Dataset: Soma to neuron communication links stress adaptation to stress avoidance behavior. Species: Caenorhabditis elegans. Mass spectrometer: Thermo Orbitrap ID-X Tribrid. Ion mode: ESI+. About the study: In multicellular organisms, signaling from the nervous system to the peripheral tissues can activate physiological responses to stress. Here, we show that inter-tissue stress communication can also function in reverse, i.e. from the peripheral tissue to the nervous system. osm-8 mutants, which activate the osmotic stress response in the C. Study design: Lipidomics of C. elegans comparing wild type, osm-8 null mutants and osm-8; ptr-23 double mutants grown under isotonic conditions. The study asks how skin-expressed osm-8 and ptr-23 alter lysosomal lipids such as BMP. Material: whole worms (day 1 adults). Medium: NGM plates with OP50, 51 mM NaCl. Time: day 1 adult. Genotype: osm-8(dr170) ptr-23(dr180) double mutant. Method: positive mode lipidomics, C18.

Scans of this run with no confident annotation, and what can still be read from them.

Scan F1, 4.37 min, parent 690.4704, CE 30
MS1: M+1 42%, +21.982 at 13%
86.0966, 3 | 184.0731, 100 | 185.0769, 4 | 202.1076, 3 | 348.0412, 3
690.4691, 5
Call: Tentatively the lipid PC 28:2;O (C36H68NO9P, [M+H]+). Estimated probability 0.76.

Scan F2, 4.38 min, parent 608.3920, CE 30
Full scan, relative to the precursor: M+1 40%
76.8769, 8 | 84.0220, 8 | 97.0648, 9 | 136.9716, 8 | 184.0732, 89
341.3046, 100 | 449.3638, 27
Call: Tentative composition C30H59NO9P+. Estimated probability 0.66.

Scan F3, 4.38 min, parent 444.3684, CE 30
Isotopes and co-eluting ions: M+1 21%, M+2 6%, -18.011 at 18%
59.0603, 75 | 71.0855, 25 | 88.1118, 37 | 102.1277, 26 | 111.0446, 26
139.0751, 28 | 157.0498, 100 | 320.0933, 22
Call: Low-mass fragments fit 139.0751 C8H11O2+, 102.1277 C6H16N+, 88.1118 C5H14N+, 71.0855 C5H11+, 59.0603 C2H7N2+.

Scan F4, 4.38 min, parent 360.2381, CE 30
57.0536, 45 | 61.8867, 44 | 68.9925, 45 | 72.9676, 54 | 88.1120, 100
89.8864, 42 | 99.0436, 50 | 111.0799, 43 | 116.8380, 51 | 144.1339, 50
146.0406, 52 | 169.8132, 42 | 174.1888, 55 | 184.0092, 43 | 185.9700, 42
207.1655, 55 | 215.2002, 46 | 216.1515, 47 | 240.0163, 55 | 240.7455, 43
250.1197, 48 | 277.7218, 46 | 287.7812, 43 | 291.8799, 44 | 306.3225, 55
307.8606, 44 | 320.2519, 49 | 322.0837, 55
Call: Tentative composition C18H34NO6+. A better scan would help confirm this. Much of the strong signal is not assigned to this ion. The spectrum may be mixed.

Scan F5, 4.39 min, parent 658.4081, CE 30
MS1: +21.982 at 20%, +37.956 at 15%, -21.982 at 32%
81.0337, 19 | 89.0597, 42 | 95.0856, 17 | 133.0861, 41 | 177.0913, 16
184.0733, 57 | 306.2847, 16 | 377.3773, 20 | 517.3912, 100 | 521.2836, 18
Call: Fragments: 377.3773 C26H49O+, 184.0733 C5H15NO4P+, 81.0337 C5H5O+. Tentative composition C34H61NO9P+. Estimated probability 0.64.

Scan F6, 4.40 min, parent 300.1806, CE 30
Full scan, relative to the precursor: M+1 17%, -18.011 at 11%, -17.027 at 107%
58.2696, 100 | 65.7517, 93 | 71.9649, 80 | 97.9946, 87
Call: Tentative composition C15H26NO5+. A better scan would help confirm this. Much of the strong signal is not assigned to this ion.

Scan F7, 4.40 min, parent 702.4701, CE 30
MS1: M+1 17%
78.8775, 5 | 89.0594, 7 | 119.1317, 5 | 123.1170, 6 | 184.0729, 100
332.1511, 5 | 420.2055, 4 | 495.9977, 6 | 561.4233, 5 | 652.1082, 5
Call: Tentatively the lipid PS 31:1 (C37H70NO10P, [M+H-H2O]+). Estimated probability 0.63.

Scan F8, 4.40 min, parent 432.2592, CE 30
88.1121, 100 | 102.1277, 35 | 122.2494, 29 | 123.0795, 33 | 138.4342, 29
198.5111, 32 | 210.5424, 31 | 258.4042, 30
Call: Tentative composition C21H38NO8+. Estimated probability 0.51. The spectrum may be mixed.

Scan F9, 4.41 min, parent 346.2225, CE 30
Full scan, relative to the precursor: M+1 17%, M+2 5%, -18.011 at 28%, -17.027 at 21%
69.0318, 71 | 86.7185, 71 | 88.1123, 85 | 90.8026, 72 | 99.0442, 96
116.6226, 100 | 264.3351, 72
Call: Composition C17H32NO6+; not identified further. A better scan would help confirm this. Much of the strong signal is not assigned to this ion.

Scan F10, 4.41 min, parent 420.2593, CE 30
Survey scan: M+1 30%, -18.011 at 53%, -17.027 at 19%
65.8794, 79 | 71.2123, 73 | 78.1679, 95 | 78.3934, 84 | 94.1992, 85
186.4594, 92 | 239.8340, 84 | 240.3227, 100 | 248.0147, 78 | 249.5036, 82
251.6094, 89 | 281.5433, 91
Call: Tentative composition C20H38NO8+. A better scan would help confirm this. Much of the strong signal is not assigned to this ion.

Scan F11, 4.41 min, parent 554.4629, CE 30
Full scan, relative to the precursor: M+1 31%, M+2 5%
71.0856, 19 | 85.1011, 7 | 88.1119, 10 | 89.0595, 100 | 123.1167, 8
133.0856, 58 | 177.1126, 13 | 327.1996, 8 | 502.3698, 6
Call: [M+NH4]+ of C29H60O8; a weak lead is CCCCCCCCCCCCCCCOCCOCCOCCOCCOCCOCCOCCO or something close to it. Estimated probability 0.61.
Ranked candidates for C29H60O8 [M+NH4]+: CCCCCCCCCCCCCCCOCCOCCOCCOCCOCCOCCOCCO (61%); other (39%)

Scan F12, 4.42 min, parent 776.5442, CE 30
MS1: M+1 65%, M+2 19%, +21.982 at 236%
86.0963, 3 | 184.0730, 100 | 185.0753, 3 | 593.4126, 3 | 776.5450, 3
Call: Tentatively the lipid PS 35:1 (C41H78NO10P, [M+H]+). Estimated probability 0.68.

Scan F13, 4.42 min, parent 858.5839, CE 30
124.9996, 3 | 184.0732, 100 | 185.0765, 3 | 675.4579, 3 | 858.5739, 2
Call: Tentative composition C46H85NO11P+. Estimated probability 0.80. The spectrum may be mixed.

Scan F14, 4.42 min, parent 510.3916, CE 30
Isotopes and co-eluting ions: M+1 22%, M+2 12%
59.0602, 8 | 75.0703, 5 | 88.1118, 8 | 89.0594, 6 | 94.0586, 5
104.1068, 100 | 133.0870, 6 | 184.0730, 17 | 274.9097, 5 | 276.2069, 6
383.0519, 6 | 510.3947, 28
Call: Likely formula C26H56NO6P ([M+H]+, ion C26H57NO6P+). Estimated probability 0.80.

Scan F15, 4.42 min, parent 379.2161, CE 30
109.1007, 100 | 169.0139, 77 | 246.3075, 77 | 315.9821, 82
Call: Tentative composition C17H32NO8+. What was isolated is the M+1 isotope of that ion. The spectrum may be mixed.

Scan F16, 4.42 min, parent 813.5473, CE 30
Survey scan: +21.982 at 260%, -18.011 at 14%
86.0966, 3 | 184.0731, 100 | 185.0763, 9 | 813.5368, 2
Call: Composition C44H79NO10P+; not identified further. Class: Glycerophospholipids. What was isolated is the M+1 isotope of that ion. Estimated probability 0.95.

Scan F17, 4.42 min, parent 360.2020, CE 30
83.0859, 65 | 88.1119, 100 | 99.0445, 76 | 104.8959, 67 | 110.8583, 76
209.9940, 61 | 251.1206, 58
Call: Tentative composition C17H30NO7+. This ion alone may not settle the call. Much of the strong signal is not assigned to this ion. The spectrum may be mixed.

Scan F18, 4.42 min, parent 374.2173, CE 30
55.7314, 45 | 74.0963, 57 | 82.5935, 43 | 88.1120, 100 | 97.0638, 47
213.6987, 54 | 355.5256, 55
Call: Tentative composition C18H32NO7+. A better scan would help confirm this. Estimated probability 0.83. The spectrum may be mixed.

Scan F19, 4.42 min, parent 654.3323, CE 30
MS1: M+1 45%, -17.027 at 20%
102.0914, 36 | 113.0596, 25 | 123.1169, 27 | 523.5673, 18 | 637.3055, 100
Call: Losses from the precursor: NH3 to 637.3055. Low-mass fragments fit 123.1169 C9H15+, 113.0596 C6H9O2+, 102.0914 C5H12NO+. Formula candidates: C42H44N3O4+ (score 0.65, explains 86%).
